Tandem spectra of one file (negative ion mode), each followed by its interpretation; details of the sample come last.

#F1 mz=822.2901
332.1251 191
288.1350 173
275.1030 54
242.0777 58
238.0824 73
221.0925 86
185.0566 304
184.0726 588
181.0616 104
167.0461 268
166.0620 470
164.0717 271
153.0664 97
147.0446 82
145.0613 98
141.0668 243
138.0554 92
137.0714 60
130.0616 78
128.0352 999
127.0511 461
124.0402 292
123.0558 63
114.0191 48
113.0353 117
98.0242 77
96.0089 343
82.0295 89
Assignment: Fragments with one fitting formula: 153.0664 C7H9N2O2-, 145.0613 C5H9N2O3-, 141.0668 C6H9N2O2-, 128.0352 C5H6NO3-, 127.0511 C5H7N2O2-, 124.0402 C6H6NO2-, 113.0353 C4H5N2O2-, 98.0242 C4H4NO2-, 96.0089 C4H2NO2-, 82.0295 C4H4NO-. CE 50.

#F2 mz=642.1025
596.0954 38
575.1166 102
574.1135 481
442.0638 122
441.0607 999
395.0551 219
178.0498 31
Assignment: Ranked ion formulas (unconfirmed): C30H25ClNO13-, score 0.20. CE 20.

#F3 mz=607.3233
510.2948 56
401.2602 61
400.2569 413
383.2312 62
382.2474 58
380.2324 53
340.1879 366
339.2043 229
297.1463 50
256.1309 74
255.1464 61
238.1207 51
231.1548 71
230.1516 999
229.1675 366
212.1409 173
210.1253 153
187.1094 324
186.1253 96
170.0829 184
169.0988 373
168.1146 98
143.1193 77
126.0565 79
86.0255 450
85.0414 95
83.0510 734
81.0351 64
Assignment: Fragments with one fitting formula: 143.1193 C7H15N2O-, 126.0565 C6H8NO2-, 81.0351 C5H5O-. CE 50.

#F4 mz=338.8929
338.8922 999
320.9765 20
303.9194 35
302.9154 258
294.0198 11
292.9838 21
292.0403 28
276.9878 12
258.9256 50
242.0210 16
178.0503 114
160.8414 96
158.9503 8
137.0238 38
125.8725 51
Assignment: Likely inorganic or metal-containing ion. CE 10.

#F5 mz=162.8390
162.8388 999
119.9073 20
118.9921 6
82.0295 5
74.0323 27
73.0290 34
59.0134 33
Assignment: No annotation. CE 25.

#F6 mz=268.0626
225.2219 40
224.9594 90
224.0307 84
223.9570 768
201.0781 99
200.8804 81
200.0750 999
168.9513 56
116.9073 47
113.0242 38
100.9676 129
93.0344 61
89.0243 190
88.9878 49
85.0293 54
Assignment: Fragments with one fitting formula: 93.0344 C6H5O-, 89.0243 C3H5O3-, 85.0293 C4H5O2-. Commonly read as 89.0243 (lactate), though other structures fit. CE 30.

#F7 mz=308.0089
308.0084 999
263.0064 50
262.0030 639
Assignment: Losses from the precursor: CH2O2 to 262.0030. Ranked ion formulas (unconfirmed): C11H12Cl2NO5-, score 0.43. CE 10.

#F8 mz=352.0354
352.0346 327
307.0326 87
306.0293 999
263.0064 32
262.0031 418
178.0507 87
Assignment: Losses from the precursor: CH2O2 to 306.0293. CE 20.

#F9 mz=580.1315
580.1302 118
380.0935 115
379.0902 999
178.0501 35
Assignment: Ranked ion formulas (unconfirmed): C25H26NO15-, score 0.86. If right, neutral C25H27NO15, [M-H]-. CE 10.

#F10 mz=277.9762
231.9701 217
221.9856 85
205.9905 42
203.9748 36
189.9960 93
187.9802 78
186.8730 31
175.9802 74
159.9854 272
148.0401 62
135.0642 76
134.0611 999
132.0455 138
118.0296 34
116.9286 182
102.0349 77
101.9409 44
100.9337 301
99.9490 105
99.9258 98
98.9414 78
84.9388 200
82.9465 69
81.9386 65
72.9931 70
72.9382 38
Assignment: Likely inorganic or metal-containing ion. CE 50.

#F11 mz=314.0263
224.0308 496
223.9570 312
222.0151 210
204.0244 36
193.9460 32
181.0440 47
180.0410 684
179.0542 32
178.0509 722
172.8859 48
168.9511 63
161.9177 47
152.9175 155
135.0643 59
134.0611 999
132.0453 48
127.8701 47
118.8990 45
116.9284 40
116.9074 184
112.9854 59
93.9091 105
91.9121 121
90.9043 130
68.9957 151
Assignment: Ranked ion formulas (unconfirmed): C10H8N3O9-, score 0.79. Under C10H8N3O9-: fragment formulas: 224.0308 C8H6N3O5-, 180.0410 C7H6N3O3-, 178.0509 C9H8NO3-, 134.0611 C8H8NO-, 132.0453 C8H6NO-. CE 50.

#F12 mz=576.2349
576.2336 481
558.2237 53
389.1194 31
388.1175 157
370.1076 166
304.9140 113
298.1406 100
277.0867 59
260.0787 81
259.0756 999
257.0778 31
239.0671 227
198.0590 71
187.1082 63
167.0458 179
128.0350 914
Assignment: Fragments with one fitting formula: 128.0350 C5H6NO3-. CE 25.

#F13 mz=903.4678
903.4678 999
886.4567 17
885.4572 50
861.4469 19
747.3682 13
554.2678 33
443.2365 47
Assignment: [M-H]- of C40H64N12O12; a weak lead is CC(C)CC(NC(=O)C(N)Cc1ccccc1)C(=O)NC(C)C(=O)NC(CCC(=O)O)C(=O)NCC(=O)NCC(=O)NCC(=O)NC(C(=O)NC(CCCN=C(N)N)C(=O)O)C(C)C or something close to it. A better scan would help confirm this. CE 20.
Candidates for C40H64N12O12 [M-H]-, with the chance of each: CC(C)CC(NC(=O)C(N)Cc1ccccc1)C(=O)NC(C)C(=O)NC(CCC(=O)O)C(=O)NCC(=O)NCC(=O)NCC(=O)NC(C(=O)NC(CCCN=C(N)N)C(=O)O)C(C)C (32%) | none of these (68%)
Peak formulas, by exact mass: m/z 903.4678 C40H63N12O12- (precursor) | m/z 885.4572 C40H61N12O11- (H2O lost) | m/z 861.4469 C39H61N10O12- (CH2N2 lost)

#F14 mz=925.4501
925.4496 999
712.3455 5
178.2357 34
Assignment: Tentative composition C40H62N12NaO12-. This ion alone may not settle the call. CE 10.

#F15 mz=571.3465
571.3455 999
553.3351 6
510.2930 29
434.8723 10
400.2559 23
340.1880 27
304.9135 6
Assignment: Losses from the precursor: H2O to 553.3351. CE 20.

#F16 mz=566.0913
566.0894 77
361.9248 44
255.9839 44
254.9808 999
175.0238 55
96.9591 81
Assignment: Likely inorganic or metal-containing ion. CE 25.

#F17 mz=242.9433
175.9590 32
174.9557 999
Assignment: Likely inorganic or metal-containing ion. CE 10.

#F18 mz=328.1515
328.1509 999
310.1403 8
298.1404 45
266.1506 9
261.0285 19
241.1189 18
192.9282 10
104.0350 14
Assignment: Tentative composition C14H22N3O6-. CE 10.
Peak formulas, by exact mass: m/z 328.1509 C14H22N3O6- (precursor) | m/z 310.1403 C14H20N3O5- (H2O lost) | m/z 298.1404 C13H20N3O5- (CH2O lost) | m/z 266.1506 C13H20N3O3- (CH2O3 lost) | m/z 241.1189 C11H17N2O4- (C3H5NO2 lost) | m/z 104.0350 C3H6NO3-

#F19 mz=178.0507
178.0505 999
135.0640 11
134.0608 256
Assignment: Composition C9H8NO3-; not identified further. CE 10.
Peak formulas, by exact mass: m/z 178.0505 C9H8NO3- (precursor) | m/z 134.0608 C8H8NO- (CO2 lost)

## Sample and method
Source given for the study: Homo sapiens
Dataset: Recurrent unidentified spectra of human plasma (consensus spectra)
